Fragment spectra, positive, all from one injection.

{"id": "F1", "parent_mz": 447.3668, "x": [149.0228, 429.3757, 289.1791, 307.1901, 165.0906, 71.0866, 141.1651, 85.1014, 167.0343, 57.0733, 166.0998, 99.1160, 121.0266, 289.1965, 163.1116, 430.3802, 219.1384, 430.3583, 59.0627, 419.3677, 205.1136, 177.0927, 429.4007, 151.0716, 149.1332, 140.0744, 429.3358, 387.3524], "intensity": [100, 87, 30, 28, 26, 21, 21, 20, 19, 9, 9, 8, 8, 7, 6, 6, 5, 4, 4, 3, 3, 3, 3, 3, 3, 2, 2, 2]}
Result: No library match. No confident formula. Fragments with one fitting formula: 163.1116 C11H15O+, 99.1160 C7H15+, 85.1014 C6H13+. Elutes at 328 s.

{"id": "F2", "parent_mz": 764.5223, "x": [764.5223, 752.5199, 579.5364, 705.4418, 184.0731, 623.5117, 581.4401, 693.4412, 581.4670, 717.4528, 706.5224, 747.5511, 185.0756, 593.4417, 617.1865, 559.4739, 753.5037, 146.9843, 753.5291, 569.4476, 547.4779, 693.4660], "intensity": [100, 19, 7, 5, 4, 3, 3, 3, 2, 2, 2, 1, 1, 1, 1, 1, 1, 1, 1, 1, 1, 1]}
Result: Best ion formula, uncertain: C43H75NO8P+. Elutes at 336 s.
Peak assignments: 764.5223 C43H75NO8P+ (precursor) | 581.4670 C35H66O4P+ loss of C8H9NO4 | 184.0731 C5H15NO4P+

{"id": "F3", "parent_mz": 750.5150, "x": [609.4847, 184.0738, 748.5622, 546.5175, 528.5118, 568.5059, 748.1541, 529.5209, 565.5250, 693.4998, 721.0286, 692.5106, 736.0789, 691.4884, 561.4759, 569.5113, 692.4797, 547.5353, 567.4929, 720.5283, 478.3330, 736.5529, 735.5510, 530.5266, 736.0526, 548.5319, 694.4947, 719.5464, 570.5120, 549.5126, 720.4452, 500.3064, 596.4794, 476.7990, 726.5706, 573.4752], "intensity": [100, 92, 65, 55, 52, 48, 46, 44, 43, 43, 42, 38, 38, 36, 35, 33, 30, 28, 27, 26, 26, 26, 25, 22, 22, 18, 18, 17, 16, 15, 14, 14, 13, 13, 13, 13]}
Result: Best ion formula, uncertain: C41H78KNO6P+. This ion alone may not settle the call. Elutes at 359 s.
Peak assignments: 694.4947 C38H74KNO5P+ loss of C3H4O | 693.4998 C39H75KO5P+ loss of C2H3NO | 692.5106 C39H76KNO4P+ loss of C2H2O2 | 692.4797 C38H72KNO5P+ loss of C3H6O | 568.5059 C38H66NO2+ loss of C3H12KO4P | 530.5266 C36H68NO+ | 528.5118 C36H66NO+

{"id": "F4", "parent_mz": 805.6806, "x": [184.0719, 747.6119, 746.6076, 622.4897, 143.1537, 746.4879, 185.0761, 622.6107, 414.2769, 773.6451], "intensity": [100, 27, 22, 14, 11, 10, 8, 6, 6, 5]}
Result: Best ion formula, uncertain: C45H94N2O7P+. Elutes at 451 s.
Peak assignments: 746.6076 C42H85NO7P+ loss of C3H9N | 622.6107 C40H80NO3+ loss of C5H14NO4P | 184.0719 C9H12O4+• | 143.1537 C8H19N2+

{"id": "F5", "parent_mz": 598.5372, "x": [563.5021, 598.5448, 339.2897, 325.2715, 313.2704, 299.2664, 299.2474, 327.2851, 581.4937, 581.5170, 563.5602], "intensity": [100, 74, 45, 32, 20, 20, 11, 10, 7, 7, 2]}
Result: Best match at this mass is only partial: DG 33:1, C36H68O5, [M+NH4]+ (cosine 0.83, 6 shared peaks). Candidate ion formulas, none certain: C36H72NO5+ 0.38. Elutes at 460 s.

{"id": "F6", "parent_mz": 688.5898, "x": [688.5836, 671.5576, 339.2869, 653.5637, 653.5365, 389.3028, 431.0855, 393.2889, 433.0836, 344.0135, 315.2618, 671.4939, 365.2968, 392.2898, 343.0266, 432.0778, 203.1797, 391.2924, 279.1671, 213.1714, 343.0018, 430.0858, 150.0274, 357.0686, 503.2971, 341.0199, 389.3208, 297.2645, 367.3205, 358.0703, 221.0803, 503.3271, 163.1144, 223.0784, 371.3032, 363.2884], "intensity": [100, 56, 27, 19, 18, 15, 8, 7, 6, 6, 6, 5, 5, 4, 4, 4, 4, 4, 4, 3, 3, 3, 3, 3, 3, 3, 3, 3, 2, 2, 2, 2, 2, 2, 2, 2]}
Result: C43H78NO5+; most likely C43H74O5 as [M+NH4]+. No structure assigned. This scan alone may not settle the call. Elutes at 481 s.
Peak assignments: 688.5836 C43H78NO5+ (precursor) | 671.5576 C43H75O5+ loss of NH3 | 393.2889 C23H39NO4+• | 389.3028 C25H41O3+ | 367.3205 C23H43O3+ | 339.2869 C21H39O3+ | 203.1797 C15H23+

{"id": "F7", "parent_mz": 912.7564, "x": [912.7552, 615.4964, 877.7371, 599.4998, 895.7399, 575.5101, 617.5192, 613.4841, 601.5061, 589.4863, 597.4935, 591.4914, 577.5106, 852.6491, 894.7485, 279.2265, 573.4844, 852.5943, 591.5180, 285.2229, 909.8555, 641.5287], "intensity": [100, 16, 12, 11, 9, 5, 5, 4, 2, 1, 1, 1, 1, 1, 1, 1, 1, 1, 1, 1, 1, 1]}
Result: Best ion formula, uncertain: C57H100NO7+. Class: Glycerolipids. What was isolated is the M+2 isotope of that ion. Elutes at 546 s.

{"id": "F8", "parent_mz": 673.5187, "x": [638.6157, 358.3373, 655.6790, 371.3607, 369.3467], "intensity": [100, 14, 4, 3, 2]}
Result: Reads as inorganic or metal-containing ion. This scan alone may not settle the call. Elutes at 555 s.

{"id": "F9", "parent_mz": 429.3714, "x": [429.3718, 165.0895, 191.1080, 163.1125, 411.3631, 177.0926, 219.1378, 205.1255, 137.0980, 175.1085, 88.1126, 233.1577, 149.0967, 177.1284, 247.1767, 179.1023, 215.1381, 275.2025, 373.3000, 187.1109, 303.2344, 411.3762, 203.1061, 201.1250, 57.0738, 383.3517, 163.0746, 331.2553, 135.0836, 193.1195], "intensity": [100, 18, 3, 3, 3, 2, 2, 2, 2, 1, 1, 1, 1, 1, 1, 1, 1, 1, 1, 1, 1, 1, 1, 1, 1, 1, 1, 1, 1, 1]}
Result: The ion is C29H49O2+. This scan alone may not settle the call. Elutes at 588 s.

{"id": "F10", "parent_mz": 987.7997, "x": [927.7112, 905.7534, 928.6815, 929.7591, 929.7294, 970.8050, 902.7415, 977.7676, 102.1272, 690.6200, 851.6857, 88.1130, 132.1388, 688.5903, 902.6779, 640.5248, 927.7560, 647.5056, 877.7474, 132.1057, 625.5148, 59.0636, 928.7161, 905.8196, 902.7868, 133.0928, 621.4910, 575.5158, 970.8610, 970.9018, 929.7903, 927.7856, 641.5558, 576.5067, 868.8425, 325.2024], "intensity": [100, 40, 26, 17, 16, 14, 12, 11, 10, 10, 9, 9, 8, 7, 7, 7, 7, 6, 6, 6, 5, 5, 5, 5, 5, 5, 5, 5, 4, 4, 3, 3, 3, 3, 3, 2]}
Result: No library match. No confident formula. Fragments with one fitting formula: 132.1388 C7H18NO+, 102.1272 C6H16N+. Elutes at 610 s.

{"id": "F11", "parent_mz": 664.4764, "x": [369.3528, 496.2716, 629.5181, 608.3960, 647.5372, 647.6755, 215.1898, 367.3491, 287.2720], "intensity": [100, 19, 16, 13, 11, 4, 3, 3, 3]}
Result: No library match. Candidate ion formulas, none certain: C38H66NO8+ 0.12. Elutes at 639 s.

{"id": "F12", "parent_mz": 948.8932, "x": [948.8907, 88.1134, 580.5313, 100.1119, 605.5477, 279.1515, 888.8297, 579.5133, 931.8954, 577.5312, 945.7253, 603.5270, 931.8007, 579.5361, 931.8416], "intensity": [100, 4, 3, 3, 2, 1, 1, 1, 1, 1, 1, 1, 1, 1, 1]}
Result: Best ion formula, uncertain: C60H118NO6+. Elutes at 651 s.

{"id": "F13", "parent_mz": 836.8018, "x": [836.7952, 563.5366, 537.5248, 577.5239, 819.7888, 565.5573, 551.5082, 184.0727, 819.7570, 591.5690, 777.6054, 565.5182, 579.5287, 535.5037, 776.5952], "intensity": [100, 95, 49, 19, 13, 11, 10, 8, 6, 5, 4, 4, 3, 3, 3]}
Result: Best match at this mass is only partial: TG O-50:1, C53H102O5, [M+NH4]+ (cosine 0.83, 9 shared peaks). No confident formula. Elutes at 658 s.

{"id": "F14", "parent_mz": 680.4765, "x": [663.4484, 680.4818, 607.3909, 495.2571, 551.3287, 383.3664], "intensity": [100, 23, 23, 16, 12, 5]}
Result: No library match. Candidate ion formulas, none certain: C44H62N3O3+ 0.15. Precursor loses NH3 to 663.4484. Elutes at 663 s.

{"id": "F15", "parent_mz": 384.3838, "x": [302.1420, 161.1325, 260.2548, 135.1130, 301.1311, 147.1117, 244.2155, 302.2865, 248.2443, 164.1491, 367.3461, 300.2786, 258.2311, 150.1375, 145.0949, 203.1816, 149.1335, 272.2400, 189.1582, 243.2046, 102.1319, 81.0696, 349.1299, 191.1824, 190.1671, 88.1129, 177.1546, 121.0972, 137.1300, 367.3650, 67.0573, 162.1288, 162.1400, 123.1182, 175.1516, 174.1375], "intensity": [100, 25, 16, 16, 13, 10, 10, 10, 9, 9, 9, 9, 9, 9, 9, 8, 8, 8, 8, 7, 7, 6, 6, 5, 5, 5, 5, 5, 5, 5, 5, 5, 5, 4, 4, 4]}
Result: Best ion formula, uncertain: C24H50NO2+. Elutes at 665 s.

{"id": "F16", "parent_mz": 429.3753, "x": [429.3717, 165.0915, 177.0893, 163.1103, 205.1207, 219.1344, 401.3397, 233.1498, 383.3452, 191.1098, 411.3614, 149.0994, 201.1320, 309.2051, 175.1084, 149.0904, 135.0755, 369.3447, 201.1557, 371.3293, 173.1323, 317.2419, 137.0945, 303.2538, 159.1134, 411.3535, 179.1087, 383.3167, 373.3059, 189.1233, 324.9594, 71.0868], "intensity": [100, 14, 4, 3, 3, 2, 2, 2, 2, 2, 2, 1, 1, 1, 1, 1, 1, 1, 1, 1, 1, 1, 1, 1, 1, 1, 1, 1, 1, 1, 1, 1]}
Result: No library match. No confident formula. Fragments with one fitting formula: 173.1323 C13H17+, 165.0915 C10H13O2+. Elutes at 670 s.

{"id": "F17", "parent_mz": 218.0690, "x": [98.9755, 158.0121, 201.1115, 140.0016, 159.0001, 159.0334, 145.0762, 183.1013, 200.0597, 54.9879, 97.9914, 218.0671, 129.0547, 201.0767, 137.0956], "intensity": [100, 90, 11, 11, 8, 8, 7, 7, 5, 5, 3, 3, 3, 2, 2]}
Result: Probably not a sample metabolite as such: calcium adduct ion, CaC7H16NO4+. Elutes at 740 s.

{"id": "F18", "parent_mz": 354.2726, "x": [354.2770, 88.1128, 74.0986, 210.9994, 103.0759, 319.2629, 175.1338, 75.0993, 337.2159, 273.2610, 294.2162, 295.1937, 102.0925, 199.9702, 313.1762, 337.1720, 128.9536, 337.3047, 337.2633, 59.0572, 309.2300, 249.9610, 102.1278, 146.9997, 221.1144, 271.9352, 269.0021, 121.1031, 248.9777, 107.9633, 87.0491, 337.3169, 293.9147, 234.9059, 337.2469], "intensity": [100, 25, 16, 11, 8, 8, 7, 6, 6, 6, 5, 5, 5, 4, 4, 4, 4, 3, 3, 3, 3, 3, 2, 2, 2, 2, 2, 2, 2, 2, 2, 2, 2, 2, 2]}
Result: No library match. No confident formula. Fragments with one fitting formula: 103.0759 C5H11O2+, 102.1278 C6H16N+, 88.1128 C5H14N+. Elutes at 742 s.

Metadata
Method: reversed-phase LC-MS positive mode QTOF
Run type: pooled QC
Dataset: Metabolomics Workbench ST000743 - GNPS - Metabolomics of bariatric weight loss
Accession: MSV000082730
